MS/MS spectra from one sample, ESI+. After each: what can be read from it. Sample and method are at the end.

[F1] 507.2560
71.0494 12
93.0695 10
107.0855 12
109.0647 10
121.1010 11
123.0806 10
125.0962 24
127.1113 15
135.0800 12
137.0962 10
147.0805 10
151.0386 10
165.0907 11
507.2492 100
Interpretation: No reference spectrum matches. No confident formula. Fragments with one fitting formula: 137.0962 C9H13O+, 127.1113 C8H15O+, 109.0647 C7H9O+, 107.0855 C8H11+, 93.0695 C7H9+, 71.0494 C4H7O+. Retention time: 223 s.

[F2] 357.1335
81.0699 27 C6H9+
93.0699 27 C7H9+
99.0440 31 C5H7O2+
107.0491 32 C7H7O+
107.0853 30 C8H11+
109.0648 39 C7H9O+
121.0647 37 C8H9O+
125.0597 35 C7H9O2+
125.0960 26
137.0596 74 C8H9O2+
167.0701 26 C9H11O3+
297.1114 26 C18H17O4+ (loss of C2H4O2)
325.1060 87 C19H17O5+ (loss of CH4O)
357.1328 100 C20H21O6+ (precursor)
Interpretation: Ion formula probably C20H21O6+. A better scan would help confirm this. (p = 0.78). Retention time: 223 s.
Chance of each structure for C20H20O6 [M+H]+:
  Denudanolide A, C=CCC1=CC2(OC)OC(=O)C(C1=O)C(c1ccc3c(c1)OCO3)C2C, p=10%
  something else, p=90%

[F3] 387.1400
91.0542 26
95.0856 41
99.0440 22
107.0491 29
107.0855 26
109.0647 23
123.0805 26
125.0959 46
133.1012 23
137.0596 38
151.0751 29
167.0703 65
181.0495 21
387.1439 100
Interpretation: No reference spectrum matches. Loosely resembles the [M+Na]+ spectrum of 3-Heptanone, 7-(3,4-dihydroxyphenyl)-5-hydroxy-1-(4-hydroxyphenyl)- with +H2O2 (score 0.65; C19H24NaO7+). Tentative formulas, best first: C17H27N2O4S2+ (score 0.24, explains 96%); C16H23N2O9+ (score 0.13, explains 96%). Fragments with one fitting formula: 167.0703 C9H11O3+, 137.0596 C8H9O2+, 109.0647 C7H9O+, 107.0855 C8H11+, 107.0491 C7H7O+, 99.0440 C5H7O2+, 95.0856 C7H11+, 91.0542 C7H7+. Retention time: 228 s.

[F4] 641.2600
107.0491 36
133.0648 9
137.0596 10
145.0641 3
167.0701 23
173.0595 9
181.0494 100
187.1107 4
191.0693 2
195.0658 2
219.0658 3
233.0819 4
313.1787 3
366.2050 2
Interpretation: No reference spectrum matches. No confident formula. Fragments with one fitting formula: 167.0701 C9H11O3+, 137.0596 C8H9O2+, 107.0491 C7H7O+. Retention time: 231 s.

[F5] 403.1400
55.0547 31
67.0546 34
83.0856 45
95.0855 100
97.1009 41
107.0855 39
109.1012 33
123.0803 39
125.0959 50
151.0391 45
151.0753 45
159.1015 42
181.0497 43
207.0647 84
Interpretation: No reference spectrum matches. No confident formula. Fragments with one fitting formula: 159.1015 C8H15O3+, 151.0753 C9H11O2+, 109.1012 C8H13+, 107.0855 C8H11+, 97.1009 C7H13+, 95.0855 C7H11+, 83.0856 C6H11+, 67.0546 C5H7+, 55.0547 C4H7+. Retention time: 233 s.

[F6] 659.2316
109.0649 5 C7H9O+
137.0594 6 C8H9O2+
161.0600 9 C10H9O2+
165.0532 7
167.0704 12 C9H11O3+
181.0495 100 C9H9O4+
182.0532 8
193.0853 6 C11H13O3+
207.0638 5
235.0960 6 C13H15O4+
261.0740 5
353.1010 7 C20H17O6+
415.1375 20 C22H23O8+
579.7369 6
Interpretation: Ion formula probably C33H39O14+. (p = 0.78). Retention time: 237 s.

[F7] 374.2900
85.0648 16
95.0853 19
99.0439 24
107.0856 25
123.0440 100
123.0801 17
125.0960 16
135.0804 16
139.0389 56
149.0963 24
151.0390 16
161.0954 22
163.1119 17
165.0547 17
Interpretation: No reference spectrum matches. No confident formula. Fragments with one fitting formula: 163.1119 C11H15O+, 149.0963 C10H13O+, 139.0389 C7H7O3+, 123.0440 C7H7O2+, 107.0856 C8H11+, 99.0439 C5H7O2+, 95.0853 C7H11+, 85.0648 C5H9O+. Retention time: 239 s.

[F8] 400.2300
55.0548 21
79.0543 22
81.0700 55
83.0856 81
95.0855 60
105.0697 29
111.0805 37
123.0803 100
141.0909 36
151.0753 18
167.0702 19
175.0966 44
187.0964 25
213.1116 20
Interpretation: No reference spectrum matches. Tentative formulas, best first: C18H35NNaO7+ (score 0.13, explains 96%). Fragments with one fitting formula: 167.0702 C9H11O3+, 151.0753 C9H11O2+, 141.0909 C8H13O2+, 111.0805 C7H11O+, 105.0697 C8H9+, 95.0855 C7H11+, 83.0856 C6H11+, 81.0700 C6H9+, 79.0543 C6H7+. Retention time: 241 s.

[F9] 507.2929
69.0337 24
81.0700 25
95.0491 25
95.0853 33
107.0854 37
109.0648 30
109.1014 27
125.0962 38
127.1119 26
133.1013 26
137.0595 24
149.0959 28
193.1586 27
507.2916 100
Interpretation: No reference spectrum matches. Tentative formulas, best first: C28H43O8+ (score 0.26, explains 100%). Fragments with one fitting formula: 149.0959 C10H13O+, 137.0595 C8H9O2+, 127.1119 C8H15O+, 109.1014 C8H13+, 109.0648 C7H9O+, 107.0854 C8H11+, 95.0853 C7H11+, 95.0491 C6H7O+, 81.0700 C6H9+, 69.0337 C4H5O+. Retention time: 256 s.

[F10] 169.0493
81.0336 7 C5H5O+ (loss of C3H4O3)
81.0700 9 C6H9+ (loss of C2O4)
93.0698 7
95.0854 11
105.0699 4
109.0283 31 C6H5O2+ (loss of C2H4O2)
109.0648 4
111.0077 5 C5H3O3+ (loss of C3H6O)
111.0440 4
111.0803 5
123.0803 11
126.0310 21 C6H6O3+•
141.0544 100 C7H9O3+ (loss of CO)
169.0495 42 C8H9O4+ (precursor)
Interpretation: C8H9O4+; most likely C8H8O4 as [M+H]+. No structure assigned. (p = 0.80). Retention time: 257 s.
Chance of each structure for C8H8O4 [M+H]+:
  2,6-Dimethoxyquinone, COC1=CC(=O)C=C(OC)C1=O, p=30%
  2,5-Dimethoxy-1,4-benzoquinone, COC1=CC(=O)C(OC)=CC1=O, p=17%
  4,5-dimethoxycyclohexa-3,5-diene-1,2-dione, COC1=CC(=O)C(=O)C=C1OC, p=9%
  3,5-dimethoxycyclohexa-3,5-diene-1,2-dione, COC1=CC(=O)C(=O)C(OC)=C1, p=5%
  something else, p=39%

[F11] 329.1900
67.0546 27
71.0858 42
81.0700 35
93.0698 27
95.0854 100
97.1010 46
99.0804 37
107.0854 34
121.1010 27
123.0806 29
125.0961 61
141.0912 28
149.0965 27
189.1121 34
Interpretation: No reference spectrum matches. Tentative formulas, best first: C24H25O+ (score 0.28, explains 82%). Fragments with one fitting formula: 149.0965 C10H13O+, 141.0912 C8H13O2+, 107.0854 C8H11+, 99.0804 C6H11O+, 97.1010 C7H13+, 95.0854 C7H11+, 93.0698 C7H9+, 81.0700 C6H9+, 71.0858 C5H11+, 67.0546 C5H7+. Retention time: 285 s.

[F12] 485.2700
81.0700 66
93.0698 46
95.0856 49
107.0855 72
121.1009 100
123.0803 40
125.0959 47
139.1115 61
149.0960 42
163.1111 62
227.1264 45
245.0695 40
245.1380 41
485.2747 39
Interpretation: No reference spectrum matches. No confident formula. Fragments with one fitting formula: 149.0960 C10H13O+, 139.1115 C9H15O+, 107.0855 C8H11+, 95.0856 C7H11+, 93.0698 C7H9+, 81.0700 C6H9+. Retention time: 293 s.

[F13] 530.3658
81.0700 32 C6H9+
93.0697 33 C7H9+
95.0856 36 C7H11+
99.0440 36 C5H7O2+
107.0853 49 C8H11+
109.0648 36 C7H9O+
119.0856 32 C9H11+
121.1011 27
123.0804 42
125.0959 100
133.1009 26
143.1067 36 C8H15O2+
149.0965 33 C10H13O+
163.1119 28 C11H15O+
Interpretation: Ion formula probably C28H52NO8+. A better scan would help confirm this. (p = 0.73). Retention time: 293 s.

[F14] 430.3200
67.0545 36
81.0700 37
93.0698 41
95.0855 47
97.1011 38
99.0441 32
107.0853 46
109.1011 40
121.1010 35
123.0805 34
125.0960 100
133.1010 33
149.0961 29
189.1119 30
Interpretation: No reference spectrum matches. No confident formula. Fragments with one fitting formula: 149.0961 C10H13O+, 109.1011 C8H13+, 107.0853 C8H11+, 99.0441 C5H7O2+, 97.1011 C7H13+, 95.0855 C7H11+, 93.0698 C7H9+, 81.0700 C6H9+, 67.0545 C5H7+. Retention time: 298 s.

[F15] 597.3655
81.0699 26 C6H9+
83.0855 22 C6H11+
93.0699 24 C7H9+
95.0854 32 C7H11+
97.1013 28 C7H13+
99.0440 13 C5H7O2+
107.0854 35 C8H11+
119.0855 14 C9H11+
123.0804 24
125.0960 47
189.1116 32 C9H17O4+
353.2312 60 C20H33O5+
409.2584 40
597.3659 100 C33H49N4O6+ (precursor)
Interpretation: Ion formula probably C33H49N4O6+. A better scan would help confirm this. (p = 0.58). Retention time: 306 s.
Chance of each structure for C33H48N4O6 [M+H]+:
  Stercobilinogen, CCC1C(=O)NC(Cc2[nH]c(Cc3[nH]c(CC4NC(=O)C(C)C4CC)c(C)c3CCC(=O)O)c(CCC(=O)O)c2C)C1C, p=38%
  something else, p=62%

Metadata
Organism: Homo sapiens
MS platform: Q Exactive
Study design: Human stool metabolomics from healthy adults sampled at baseline and during sleep restriction or sleep loss. Samples were collected at two visits, with repeated injections of each sample. Blanks, wash runs and a standard mix serve as controls.
Sample metadata: extract: ethanol-water (9:1); treatment: sleep restriction/sleep loss; method: C18 reverse phase, positive mode, Q Exactive; material: stool; time: visit 1
Data set: ONR Primary - Stool
